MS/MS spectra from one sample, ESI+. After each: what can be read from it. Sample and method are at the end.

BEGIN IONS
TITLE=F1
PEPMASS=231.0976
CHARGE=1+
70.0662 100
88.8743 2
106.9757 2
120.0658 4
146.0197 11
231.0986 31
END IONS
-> Small ions: 70.0662 C4H8N+. No confident formula. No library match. RT 14.6 min.

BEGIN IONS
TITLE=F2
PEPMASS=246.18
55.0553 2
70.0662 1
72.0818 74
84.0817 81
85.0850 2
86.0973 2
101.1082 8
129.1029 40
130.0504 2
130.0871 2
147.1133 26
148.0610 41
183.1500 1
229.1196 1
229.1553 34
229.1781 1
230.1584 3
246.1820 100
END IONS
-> Small ions: 147.1133 C6H15N2O2+. No confident formula. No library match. RT 13.6 min.

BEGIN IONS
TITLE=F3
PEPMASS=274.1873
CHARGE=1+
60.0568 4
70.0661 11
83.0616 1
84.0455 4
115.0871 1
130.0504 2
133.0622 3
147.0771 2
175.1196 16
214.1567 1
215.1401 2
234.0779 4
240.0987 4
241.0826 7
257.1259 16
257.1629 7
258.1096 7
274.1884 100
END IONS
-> Small ions: 147.0771 C5H11N2O3+, 115.0871 C5H11N2O+, 83.0616 C4H7N2+, 70.0661 C4H8N+. No confident formula. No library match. RT 12.8 min.

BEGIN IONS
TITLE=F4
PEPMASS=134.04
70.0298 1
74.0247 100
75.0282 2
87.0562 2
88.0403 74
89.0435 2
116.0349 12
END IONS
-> No confident formula. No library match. RT 14.0 min.

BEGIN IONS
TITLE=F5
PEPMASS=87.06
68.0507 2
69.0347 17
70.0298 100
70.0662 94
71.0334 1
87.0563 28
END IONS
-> No confident formula. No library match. RT 12.9 min.

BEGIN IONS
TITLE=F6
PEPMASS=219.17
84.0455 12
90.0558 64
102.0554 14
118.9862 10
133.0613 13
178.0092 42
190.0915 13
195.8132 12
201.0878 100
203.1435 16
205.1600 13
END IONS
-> Small ions: 102.0554 C4H8NO2+, 90.0558 C3H8NO2+. No confident formula. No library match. RT 14.3 min.

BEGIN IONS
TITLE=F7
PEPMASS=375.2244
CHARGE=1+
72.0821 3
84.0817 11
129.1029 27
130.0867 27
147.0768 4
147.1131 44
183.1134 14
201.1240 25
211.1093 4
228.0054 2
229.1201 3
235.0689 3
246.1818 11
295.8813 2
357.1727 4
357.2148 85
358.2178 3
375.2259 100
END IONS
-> Small ions: 147.1131 C6H15N2O2+, 129.1029 C6H13N2O+, 84.0817 C5H10N+. No confident formula. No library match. RT 14.0 min.

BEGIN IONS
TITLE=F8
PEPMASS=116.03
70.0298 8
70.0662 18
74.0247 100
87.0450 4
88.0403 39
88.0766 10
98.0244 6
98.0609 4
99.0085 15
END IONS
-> No confident formula. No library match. RT 12.8 min.

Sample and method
Mass spectrometer: Q Exactive
Preparation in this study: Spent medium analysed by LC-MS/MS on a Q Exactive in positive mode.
Material: spent medium
Method: Q Exactive, positive mode, LC-MS/MS
Treatment: no bacteria (control)
Run type: medium control
Data set: Avena isolates exudates uptake
Keywords: Avena, isolates, exudates, uptake
